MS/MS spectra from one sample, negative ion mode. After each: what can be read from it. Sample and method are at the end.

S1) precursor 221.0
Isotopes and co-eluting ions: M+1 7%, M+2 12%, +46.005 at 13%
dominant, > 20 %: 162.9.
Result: The ion is C8H5Cl2O3-. What was isolated is the M+2 isotope of that ion. tR 9.5 min. CE 35.

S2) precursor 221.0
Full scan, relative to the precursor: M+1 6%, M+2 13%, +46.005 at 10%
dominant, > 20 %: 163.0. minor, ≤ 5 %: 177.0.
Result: The ion is C8H5Cl2O3-. What was isolated is the M+2 isotope of that ion. tR 9.5 min. CE 35.

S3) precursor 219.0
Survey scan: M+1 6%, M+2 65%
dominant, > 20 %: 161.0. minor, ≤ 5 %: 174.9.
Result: Ion formula probably C8H5Cl2O3-. This scan alone may not settle the call. tR 9.5 min. CE 35.

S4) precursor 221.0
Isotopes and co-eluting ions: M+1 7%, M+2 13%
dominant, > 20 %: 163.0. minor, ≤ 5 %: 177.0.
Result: Ion formula probably C8H5Cl2O3-. What was isolated is the M+2 isotope of that ion. tR 9.5 min. CE 35.

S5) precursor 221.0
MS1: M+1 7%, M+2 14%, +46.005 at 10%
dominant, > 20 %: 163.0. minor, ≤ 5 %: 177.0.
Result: The ion is C8H5Cl2O3-. What was isolated is the M+2 isotope of that ion. tR 9.6 min. CE 35.

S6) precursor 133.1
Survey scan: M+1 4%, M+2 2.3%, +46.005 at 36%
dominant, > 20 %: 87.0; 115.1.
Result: Ion formula probably C5H9O4-. Confidence 0.89. tR 9.6 min. CE 35.

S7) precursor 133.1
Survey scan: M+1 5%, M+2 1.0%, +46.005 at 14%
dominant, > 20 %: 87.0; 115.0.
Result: Ion formula probably C5H9O4-. tR 9.6 min. CE 35.

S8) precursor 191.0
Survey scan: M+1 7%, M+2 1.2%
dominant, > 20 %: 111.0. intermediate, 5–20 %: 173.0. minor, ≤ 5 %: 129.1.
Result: Ion formula probably C6H7O7-. This scan alone may not settle the call. Confidence 0.88. tR 9.7 min. CE 35.
Structure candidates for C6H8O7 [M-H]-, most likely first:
  Citric acid, O=C(O)CC(O)(CC(=O)O)C(=O)O 0.26
  Glucaro-1,4-lactone, O=C1OC(C(O)C(=O)O)C(O)C1O 0.04
  not listed 0.70

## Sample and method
Listed for the study as a whole: Jatropha curcas, blank sample
Acquired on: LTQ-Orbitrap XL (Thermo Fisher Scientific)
This injection: organism: Jatropha curcas; isolate: KDRI2022_SE15_JC0001; dev stage: stage 1 (female flower-buds); tissue: fruit
Title: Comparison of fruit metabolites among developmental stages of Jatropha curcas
